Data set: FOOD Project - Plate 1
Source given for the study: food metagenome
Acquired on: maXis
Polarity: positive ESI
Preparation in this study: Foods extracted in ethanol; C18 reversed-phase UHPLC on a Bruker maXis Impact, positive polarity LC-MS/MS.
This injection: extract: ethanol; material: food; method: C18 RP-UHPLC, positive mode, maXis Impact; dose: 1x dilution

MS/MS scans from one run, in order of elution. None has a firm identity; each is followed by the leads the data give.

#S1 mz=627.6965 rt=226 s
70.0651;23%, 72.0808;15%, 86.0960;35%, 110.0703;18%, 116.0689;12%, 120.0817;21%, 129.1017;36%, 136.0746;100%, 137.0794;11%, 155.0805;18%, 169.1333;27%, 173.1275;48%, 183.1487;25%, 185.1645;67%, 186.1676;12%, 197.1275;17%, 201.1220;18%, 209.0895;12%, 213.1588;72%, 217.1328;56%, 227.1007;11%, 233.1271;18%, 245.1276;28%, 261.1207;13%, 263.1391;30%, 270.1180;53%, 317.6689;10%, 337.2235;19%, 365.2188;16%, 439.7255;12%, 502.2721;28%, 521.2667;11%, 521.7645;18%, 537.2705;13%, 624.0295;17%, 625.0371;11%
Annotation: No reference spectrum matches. No formula scored well. By mass alone: 116.0689 C5H10NO2+, 86.0960 C5H12N+, 72.0808 C4H10N+, 70.0651 C4H8N+.

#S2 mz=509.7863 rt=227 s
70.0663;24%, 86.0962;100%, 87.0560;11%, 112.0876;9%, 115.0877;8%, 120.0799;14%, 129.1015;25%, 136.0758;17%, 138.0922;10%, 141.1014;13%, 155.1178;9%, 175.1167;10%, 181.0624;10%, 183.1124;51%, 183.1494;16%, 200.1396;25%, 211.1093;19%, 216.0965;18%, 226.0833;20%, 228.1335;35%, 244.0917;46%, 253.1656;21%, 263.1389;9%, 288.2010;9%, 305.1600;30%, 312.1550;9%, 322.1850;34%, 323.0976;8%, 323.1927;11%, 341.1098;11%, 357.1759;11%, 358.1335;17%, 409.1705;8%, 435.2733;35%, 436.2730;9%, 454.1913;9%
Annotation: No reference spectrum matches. No formula scored well. By mass alone: 138.0922 C8H12NO+, 115.0877 C5H11N2O+, 87.0560 C3H7N2O+, 86.0962 C5H12N+, 70.0663 C4H8N+.

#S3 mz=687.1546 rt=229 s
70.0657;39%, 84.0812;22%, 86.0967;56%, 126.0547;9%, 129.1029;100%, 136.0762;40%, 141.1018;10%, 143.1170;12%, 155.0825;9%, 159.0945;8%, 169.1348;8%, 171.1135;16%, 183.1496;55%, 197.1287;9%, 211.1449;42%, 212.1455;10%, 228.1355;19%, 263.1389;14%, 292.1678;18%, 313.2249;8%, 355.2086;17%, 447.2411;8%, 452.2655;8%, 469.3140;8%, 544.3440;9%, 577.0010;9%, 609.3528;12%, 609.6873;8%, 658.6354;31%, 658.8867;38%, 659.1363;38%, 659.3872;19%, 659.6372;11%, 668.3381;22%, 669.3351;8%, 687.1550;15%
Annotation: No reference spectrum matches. No formula scored well. By mass alone: 86.0967 C5H12N+, 84.0812 C5H10N+, 70.0657 C4H8N+.

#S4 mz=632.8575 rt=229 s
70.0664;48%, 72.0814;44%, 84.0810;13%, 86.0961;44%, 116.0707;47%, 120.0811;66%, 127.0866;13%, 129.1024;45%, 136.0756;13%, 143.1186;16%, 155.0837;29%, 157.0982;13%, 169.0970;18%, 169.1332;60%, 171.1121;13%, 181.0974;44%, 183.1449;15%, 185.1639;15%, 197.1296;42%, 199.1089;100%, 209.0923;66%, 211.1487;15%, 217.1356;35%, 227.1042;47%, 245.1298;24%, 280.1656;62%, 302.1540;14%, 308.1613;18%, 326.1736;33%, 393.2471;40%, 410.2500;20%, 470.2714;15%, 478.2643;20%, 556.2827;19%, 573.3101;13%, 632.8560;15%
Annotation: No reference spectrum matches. No formula scored well. By mass alone: 143.1186 C7H15N2O+, 116.0707 C5H10NO2+, 86.0961 C5H12N+, 84.0810 C5H10N+, 72.0814 C4H10N+, 70.0664 C4H8N+.

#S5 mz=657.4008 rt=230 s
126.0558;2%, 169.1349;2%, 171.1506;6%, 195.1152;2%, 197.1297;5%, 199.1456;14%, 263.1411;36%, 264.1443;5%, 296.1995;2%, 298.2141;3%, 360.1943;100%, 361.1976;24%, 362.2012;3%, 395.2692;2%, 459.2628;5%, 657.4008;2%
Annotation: Likely CC(C)C(N)C(=O)NC(C(=O)NC(C(=O)N1CCCC1C(=O)N1CCCC1C(=O)NC(Cc1ccccc1)C(=O)O)C(C)C)C(C)C or a close isomer (C34H52N6O7, [M+H]+). Likely class: Polypeptides. Estimated probability 0.72.
Peak formulas, by exact mass: m/z 197.1297 C15H17+; m/z 199.1456 C15H19+; m/z 263.1411 C19H19O+; m/z 360.1943 C24H26NO2+; m/z 459.2628 C24H35N4O5+ loss of C10H18N2O2; m/z 657.4008 C34H53N6O7+ precursor
Ranked candidates for C34H52N6O7 [M+H]+: CC(C)C(N)C(=O)NC(C(=O)NC(C(=O)N1CCCC1C(=O)N1CCCC1C(=O)NC(Cc1ccccc1)C(=O)O)C(C)C)C(C)C, p=72%; other, p=28%

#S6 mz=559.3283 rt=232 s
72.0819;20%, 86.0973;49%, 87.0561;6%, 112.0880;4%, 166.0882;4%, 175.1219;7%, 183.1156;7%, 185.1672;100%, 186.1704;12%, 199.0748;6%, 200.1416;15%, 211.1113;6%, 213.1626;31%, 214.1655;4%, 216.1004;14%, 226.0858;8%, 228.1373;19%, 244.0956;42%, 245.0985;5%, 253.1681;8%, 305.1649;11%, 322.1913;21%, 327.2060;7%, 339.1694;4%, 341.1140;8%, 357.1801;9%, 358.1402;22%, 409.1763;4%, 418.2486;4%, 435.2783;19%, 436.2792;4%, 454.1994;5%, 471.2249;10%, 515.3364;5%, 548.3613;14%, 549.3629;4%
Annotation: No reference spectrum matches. No formula scored well. By mass alone: 87.0561 C3H7N2O+, 86.0973 C5H12N+, 72.0819 C4H10N+.

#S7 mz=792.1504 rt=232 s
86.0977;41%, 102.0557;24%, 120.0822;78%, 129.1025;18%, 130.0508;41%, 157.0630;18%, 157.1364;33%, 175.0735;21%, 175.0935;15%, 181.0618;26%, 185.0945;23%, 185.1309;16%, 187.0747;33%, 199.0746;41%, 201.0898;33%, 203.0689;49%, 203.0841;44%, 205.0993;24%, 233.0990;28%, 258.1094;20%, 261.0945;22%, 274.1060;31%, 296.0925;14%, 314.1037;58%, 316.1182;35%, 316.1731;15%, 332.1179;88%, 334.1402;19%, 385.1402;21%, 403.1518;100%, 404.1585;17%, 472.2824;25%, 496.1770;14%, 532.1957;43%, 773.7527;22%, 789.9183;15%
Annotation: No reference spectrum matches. No formula scored well. By mass alone: 102.0557 C4H8NO2+, 86.0977 C5H12N+.

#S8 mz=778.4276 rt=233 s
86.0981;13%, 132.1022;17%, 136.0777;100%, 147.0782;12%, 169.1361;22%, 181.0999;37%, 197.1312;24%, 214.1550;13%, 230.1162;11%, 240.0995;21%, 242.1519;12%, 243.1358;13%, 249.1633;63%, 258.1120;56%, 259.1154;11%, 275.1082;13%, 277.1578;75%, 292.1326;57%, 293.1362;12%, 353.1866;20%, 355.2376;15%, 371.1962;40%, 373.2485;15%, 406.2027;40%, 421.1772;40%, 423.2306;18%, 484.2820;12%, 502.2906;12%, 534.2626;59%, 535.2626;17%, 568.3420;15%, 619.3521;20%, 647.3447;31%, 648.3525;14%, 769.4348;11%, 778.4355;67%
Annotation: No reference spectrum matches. No formula scored well.

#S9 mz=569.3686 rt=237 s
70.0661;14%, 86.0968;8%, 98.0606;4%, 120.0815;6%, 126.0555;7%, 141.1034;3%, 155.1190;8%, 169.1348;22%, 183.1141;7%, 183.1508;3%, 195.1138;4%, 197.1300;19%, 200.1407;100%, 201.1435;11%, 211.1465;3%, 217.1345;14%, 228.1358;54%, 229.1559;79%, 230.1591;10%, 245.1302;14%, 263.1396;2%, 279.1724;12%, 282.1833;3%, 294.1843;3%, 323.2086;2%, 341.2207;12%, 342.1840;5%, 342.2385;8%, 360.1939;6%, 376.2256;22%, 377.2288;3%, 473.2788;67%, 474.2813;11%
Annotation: C27H49N6O7+; most likely C27H48N6O7 as [M+H]+. No structure assigned. Likely class: Polypeptides. Estimated probability 0.87.
Peak formulas, by exact mass: m/z 70.0661 C4H8N+; m/z 86.0968 C5H12N+; m/z 120.0815 C8H10N+; m/z 126.0555 C6H8NO2+; m/z 183.1141 C14H15+; m/z 197.1300 C15H17+; m/z 200.1407 C14H18N+; m/z 217.1345 C13H17N2O+; m/z 228.1358 C15H18NO+; m/z 245.1302 C19H17+; m/z 279.1724 C20H23O+; m/z 473.2788 C24H37N6O4+ loss of C3H12O3

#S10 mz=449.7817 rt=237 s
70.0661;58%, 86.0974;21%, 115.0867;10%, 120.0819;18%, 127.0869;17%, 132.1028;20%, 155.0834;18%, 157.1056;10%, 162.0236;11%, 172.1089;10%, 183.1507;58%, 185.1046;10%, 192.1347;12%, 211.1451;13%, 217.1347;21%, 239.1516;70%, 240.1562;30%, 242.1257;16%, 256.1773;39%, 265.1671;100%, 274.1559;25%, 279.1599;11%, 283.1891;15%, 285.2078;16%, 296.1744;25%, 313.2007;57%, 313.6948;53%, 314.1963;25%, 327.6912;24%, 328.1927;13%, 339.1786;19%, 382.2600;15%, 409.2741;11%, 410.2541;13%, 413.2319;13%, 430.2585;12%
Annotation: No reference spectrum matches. No formula scored well. By mass alone: 132.1028 C6H14NO2+, 115.0867 C5H11N2O+, 86.0974 C5H12N+, 70.0661 C4H8N+.

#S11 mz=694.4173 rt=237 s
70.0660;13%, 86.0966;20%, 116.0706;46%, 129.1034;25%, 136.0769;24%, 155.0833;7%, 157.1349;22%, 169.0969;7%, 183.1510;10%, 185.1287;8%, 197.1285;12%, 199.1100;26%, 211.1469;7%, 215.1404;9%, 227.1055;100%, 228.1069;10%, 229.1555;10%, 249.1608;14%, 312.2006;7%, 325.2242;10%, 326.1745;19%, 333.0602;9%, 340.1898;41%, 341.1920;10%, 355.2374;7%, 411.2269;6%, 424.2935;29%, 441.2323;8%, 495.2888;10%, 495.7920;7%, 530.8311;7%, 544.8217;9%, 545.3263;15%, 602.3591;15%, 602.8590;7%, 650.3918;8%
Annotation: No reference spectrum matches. No formula scored well. By mass alone: 116.0706 C5H10NO2+, 86.0966 C5H12N+, 70.0660 C4H8N+.

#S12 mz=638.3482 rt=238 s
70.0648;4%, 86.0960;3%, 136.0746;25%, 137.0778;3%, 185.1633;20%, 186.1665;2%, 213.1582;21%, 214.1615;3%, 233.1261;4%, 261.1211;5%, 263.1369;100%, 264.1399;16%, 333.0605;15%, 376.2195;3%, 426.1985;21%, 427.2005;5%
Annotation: C34H48N5O7+; most likely C34H47N5O7 as [M+H]+. No structure assigned. This scan alone may not settle the call. Estimated probability 0.79.
Peak formulas, by exact mass: m/z 70.0648 C4H8N+; m/z 136.0746 C8H10NO+; m/z 185.1633 C10H21N2O+; m/z 213.1582 C11H21N2O2+; m/z 233.1261 C13H17N2O2+; m/z 261.1211 C14H17N2O3+; m/z 263.1369 C14H19N2O3+

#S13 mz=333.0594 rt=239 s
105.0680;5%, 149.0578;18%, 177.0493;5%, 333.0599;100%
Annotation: Likely Sulfadimethoxine, COc1cc(NS(=O)(=O)c2ccc(N)cc2)nc(OC)n1 (C12H14N4O4S, [M+Na]+). This ion alone may not settle the call. Estimated probability 0.74.

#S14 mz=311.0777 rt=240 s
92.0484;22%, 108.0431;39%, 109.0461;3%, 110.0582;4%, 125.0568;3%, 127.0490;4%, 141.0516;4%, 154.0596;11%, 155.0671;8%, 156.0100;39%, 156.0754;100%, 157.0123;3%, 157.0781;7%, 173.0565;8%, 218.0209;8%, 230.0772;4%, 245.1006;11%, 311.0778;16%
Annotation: Likely Sulfadimethoxine, COc1cc(NS(=O)(=O)c2ccc(N)cc2)nc(OC)n1 (C12H14N4O4S, [M+H]+). Estimated probability 0.79.
Peak formulas, by exact mass: m/z 92.0484 C6H6N+ (piece *c1ccc(N)cc1); m/z 108.0431 C6H6NO+; m/z 127.0490 C5H7N2O2+ loss of C7H8N2O2S; m/z 154.0596 C6H8N3O2+ (piece *Nc1cc(OC)nc(OC)n1); m/z 156.0100 C6H6NO2S+ (piece *S(=O)(=O)c1ccc(N)cc1); m/z 156.0754 C6H10N3O2+ (piece *Nc1cc(OC)nc(OC)n1); m/z 173.0565 C6H9N2O4+ loss of C6H6N2S; m/z 245.1006 C12H13N4O2+ loss of H2O2S; m/z 311.0778 C12H15N4O4S+ precursor
Ranked candidates for C12H14N4O4S [M+H]+: Sulfadimethoxine, COc1cc(NS(=O)(=O)c2ccc(N)cc2)nc(OC)n1, p=79%; sulphamoprine, COc1cc(OC)nc(NS(=O)(=O)c2ccc(N)cc2)n1, p=9%; Sulfadoxine, COc1ncnc(NS(=O)(=O)c2ccc(N)cc2)c1OC, p=5%; other, p=7%

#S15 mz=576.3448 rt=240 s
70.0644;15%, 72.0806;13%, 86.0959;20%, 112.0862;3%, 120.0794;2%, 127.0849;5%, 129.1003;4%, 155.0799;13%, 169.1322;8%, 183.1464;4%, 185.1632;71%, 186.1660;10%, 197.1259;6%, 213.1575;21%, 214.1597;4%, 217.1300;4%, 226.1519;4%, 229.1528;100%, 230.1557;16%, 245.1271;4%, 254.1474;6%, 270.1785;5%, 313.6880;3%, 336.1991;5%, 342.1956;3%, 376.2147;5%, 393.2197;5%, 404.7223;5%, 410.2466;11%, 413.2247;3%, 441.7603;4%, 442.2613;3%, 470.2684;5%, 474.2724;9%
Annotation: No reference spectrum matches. No formula scored well. By mass alone: 86.0959 C5H12N+, 72.0806 C4H10N+, 70.0644 C4H8N+.

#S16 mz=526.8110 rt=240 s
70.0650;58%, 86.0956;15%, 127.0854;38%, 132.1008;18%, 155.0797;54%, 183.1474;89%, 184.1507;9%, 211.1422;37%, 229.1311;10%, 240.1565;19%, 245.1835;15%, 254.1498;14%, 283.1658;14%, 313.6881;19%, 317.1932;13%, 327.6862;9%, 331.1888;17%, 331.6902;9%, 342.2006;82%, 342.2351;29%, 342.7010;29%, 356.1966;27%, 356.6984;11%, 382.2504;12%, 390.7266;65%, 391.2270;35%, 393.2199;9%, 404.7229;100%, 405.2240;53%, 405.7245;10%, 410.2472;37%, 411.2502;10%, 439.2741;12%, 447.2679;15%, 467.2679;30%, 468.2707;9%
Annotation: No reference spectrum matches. No formula scored well. By mass alone: 86.0956 C5H12N+, 70.0650 C4H8N+.
